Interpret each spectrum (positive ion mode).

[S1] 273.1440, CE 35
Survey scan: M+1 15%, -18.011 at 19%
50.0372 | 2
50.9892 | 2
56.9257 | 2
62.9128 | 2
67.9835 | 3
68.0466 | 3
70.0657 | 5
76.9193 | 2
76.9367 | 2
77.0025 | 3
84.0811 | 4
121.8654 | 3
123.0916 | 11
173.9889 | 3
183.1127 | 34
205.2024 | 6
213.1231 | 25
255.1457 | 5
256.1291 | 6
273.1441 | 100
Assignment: Composition C12H21N2O5+; not identified further. This scan alone may not settle the call. Elutes at 15.1 min.
Annotated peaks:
- 70.0657 C4H8N+
- 84.0811 C5H10N+
- 123.0916 C7H11N2+
- 183.1127 C9H15N2O2+ (C3H6O3 lost)
- 213.1231 C10H17N2O3+ (C2H4O2 lost)
- 273.1441 C12H21N2O5+ precursor

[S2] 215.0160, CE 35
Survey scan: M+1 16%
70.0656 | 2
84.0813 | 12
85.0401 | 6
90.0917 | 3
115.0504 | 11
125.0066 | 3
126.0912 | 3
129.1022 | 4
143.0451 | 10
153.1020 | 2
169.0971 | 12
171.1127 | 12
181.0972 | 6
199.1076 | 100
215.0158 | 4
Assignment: Unassigned. Elutes at 15.1 min.

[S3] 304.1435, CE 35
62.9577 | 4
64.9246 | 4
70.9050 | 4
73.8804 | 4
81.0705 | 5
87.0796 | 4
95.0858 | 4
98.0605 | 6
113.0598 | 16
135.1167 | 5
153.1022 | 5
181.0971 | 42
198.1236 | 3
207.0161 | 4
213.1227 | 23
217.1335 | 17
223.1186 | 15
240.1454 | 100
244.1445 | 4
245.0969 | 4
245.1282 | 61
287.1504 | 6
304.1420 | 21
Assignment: Fragments with one fitting formula: 135.1167 C10H15+, 113.0598 C6H9O2+, 98.0605 C5H8NO+. The spectrum may be mixed. Elutes at 15.1 min.

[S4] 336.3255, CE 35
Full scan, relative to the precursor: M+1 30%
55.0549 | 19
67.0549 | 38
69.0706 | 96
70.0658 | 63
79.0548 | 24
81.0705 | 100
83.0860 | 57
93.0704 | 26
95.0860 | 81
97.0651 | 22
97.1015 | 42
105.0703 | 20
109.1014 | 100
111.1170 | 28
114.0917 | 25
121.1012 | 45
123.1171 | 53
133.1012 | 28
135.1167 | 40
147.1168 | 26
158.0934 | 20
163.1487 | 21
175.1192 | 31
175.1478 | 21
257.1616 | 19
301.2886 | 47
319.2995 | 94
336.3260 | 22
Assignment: Tentatively the lipid FA 22:2 amide (C22H41NO, [M+H]+). Elutes at 15.1 min.
Annotated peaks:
- 55.0549 C4H7+
- 67.0549 C5H7+
- 69.0706 C5H9+
- 70.0658 C4H8N+
- 79.0548 C6H7+
- 81.0705 C6H9+
- 83.0860 C6H11+
- 93.0704 C7H9+
- 95.0860 C7H11+
- 97.0651 C6H9O+
- 97.1015 C7H13+
- 105.0703 C8H9+
- 109.1014 C8H13+
- 111.1170 C8H15+
- 114.0917 C6H12NO+
- 121.1012 C9H13+
- 123.1171 C9H15+
- 133.1012 C10H13+
- 135.1167 C10H15+
- 147.1168 C11H15+
- 163.1487 C12H19+
- 175.1478 C13H19+
- 301.2886 C22H37+ (H2O + NH3 lost)
- 319.2995 C22H39O+ (NH3 lost)
- 336.3260 C22H42NO+ precursor

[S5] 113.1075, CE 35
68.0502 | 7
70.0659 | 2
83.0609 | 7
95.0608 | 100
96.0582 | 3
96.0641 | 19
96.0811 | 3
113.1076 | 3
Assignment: Likely formula C6H12N2 ([M+H]+, ion C6H13N2+). Some main peaks are unassigned, so the spectrum may be mixed. The spectrum may be mixed. Elutes at 15.1 min.

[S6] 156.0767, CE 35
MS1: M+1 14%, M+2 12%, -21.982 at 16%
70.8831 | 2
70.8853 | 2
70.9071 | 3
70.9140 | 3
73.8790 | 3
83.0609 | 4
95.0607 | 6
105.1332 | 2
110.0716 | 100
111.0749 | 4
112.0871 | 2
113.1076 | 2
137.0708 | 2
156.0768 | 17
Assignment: [M+H]+ of C6H9N3O2, probably histidine, NC(Cc1c[nH]cn1)C(=O)O. Class: Carboxylic acids and derivatives. Elutes at 15.2 min.
Annotated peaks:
- 95.0607 C5H7N2+ (CH3NO2 lost)
- 110.0716 C5H8N3+ histidine immonium
- 156.0768 C6H10N3O2+ precursor
Candidates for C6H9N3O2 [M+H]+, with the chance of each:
- 89% histidine, NC(Cc1c[nH]cn1)C(=O)O
- 11% not listed

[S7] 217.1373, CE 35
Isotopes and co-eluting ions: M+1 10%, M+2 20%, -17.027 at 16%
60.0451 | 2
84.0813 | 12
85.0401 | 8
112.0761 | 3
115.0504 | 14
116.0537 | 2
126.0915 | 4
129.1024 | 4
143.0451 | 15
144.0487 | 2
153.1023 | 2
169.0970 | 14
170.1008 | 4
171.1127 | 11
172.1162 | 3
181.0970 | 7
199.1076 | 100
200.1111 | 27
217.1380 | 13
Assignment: Composition C9H18N3O3+; not identified further. The selected precursor is its M+1 isotope peak. Elutes at 15.2 min.

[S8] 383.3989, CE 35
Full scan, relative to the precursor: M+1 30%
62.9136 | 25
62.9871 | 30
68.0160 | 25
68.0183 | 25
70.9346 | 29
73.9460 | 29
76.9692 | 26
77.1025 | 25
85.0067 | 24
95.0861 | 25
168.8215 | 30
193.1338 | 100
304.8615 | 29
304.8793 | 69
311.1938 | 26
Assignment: Tentative composition C24H51N2O+. This ion alone may not settle the call. Some main peaks are unassigned, so the spectrum may be mixed. Elutes at 15.2 min.

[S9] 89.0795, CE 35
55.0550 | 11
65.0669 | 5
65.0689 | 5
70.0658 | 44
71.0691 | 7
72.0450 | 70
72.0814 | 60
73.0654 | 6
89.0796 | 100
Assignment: Unassigned. The spectrum may be mixed. Elutes at 15.2 min.

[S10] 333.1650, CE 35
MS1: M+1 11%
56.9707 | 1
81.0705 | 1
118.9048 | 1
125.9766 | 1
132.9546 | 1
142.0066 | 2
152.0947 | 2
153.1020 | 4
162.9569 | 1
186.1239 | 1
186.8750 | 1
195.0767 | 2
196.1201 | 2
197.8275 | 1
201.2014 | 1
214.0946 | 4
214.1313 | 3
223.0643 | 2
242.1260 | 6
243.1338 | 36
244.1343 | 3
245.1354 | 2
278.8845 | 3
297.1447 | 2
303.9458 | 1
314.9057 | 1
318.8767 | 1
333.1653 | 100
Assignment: Candidate ion formulas, none certain: C14H25N2O7+ 0.41. Elutes at 15.2 min.

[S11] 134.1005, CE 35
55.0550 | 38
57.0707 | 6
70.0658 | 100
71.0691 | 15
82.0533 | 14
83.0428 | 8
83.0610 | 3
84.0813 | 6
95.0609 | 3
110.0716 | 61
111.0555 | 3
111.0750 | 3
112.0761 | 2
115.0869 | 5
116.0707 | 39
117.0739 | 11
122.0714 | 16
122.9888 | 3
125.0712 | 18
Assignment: [M+H]+ of C5H12N2O2, probably Ornithine, NCCCC(N)C(=O)O. Class: Carboxylic acids and derivatives. The selected precursor is its M+1 isotope peak. The spectrum may be mixed. Elutes at 15.2 min.

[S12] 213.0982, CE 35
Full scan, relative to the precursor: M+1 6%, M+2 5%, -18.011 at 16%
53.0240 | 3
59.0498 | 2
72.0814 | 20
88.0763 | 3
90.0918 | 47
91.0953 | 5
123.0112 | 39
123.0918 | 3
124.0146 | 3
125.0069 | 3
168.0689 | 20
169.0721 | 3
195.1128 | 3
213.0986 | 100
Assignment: Composition C7H18NO4S+; not identified further. The selected precursor is its M+1 isotope peak. Elutes at 15.2 min.

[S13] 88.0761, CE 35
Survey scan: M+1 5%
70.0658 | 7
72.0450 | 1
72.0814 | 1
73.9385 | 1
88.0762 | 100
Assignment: Likely formula C4H9NO ([M+H]+, ion C4H10NO+). Elutes at 15.3 min.
Annotated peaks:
- 70.0658 C4H8N+ (H2O lost)
- 72.0450 C3H6NO+ (CH4 lost)
- 88.0762 C4H10NO+ precursor

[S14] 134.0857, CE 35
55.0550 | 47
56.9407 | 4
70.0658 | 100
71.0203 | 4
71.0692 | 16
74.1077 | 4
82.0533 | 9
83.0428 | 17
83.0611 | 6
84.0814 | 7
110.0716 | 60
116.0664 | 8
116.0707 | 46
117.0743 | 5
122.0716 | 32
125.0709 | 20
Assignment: Unknown. The spectrum may be mixed. Elutes at 15.3 min.

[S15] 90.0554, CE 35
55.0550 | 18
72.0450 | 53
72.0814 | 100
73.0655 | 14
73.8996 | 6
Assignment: Likely formula C3H7NO2 ([M+H]+, ion C3H8NO2+). Elutes at 15.3 min.

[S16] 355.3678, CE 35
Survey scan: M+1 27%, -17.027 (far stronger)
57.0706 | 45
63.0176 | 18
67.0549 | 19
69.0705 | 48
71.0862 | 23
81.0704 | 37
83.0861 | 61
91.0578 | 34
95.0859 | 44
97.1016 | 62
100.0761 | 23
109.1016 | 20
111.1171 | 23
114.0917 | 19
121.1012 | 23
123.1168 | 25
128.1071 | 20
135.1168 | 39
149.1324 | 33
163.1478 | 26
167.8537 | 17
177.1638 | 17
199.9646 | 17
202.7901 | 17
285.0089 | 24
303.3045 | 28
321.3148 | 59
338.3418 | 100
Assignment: Likely formula C22H43NO ([M+NH4]+, ion C22H47N2O+). Elutes at 15.3 min.
Annotated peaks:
- 57.0706 C4H9+
- 67.0549 C5H7+
- 69.0705 C5H9+
- 71.0862 C5H11+
- 81.0704 C6H9+
- 83.0861 C6H11+
- 95.0859 C7H11+
- 97.1016 C7H13+
- 100.0761 C5H10NO+
- 109.1016 C8H13+
- 111.1171 C8H15+
- 114.0917 C6H12NO+
- 121.1012 C9H13+
- 123.1168 C9H15+
- 128.1071 C7H14NO+
- 135.1168 C10H15+
- 149.1324 C11H17+
- 163.1478 C12H19+
- 177.1638 C13H21+
- 338.3418 C22H44NO+ (NH3 lost)

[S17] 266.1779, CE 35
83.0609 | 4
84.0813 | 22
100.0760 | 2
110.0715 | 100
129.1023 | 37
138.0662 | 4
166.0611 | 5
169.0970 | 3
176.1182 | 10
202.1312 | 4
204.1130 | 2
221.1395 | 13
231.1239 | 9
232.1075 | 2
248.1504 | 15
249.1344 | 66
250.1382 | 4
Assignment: No confident match or formula. The spectrum may be mixed. Elutes at 15.4 min.

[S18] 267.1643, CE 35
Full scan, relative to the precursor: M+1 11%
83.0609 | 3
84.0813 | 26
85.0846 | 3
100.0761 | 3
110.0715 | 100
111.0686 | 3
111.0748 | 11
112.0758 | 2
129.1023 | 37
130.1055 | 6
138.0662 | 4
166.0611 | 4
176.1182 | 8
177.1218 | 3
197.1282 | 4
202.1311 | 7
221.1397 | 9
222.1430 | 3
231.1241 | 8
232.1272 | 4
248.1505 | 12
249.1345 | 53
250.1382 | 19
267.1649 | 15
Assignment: Likely formula C12H19N5O2 ([M+H]+, ion C12H20N5O2+). Class: Carboxylic acids and derivatives. The selected precursor is its M+1 isotope peak. Elutes at 15.4 min.

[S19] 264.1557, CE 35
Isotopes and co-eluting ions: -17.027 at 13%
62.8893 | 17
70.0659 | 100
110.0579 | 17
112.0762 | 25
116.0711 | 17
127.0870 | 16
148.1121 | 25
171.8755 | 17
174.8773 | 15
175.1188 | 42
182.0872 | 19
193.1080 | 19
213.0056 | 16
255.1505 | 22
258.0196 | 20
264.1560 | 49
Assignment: Fragments with one fitting formula: 127.0870 C6H11N2O+, 116.0711 C5H10NO2+, 112.0762 C6H10NO+, 70.0659 C4H8N+. Commonly read as 70.0659 (proline immonium), though other structures fit. Elutes at 15.5 min.

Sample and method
Organism or sample type: Bacteroides fragilis
MS platform: Thermo Q-Exactive HF
Material: microbial cells
Method: HILIC-HRMS
Treatment: 13C-labelled inulin tracer
Time: 24 h
Strain: ATCC 25285
This injection: sample source: Bacteroides fragilis cells
Study: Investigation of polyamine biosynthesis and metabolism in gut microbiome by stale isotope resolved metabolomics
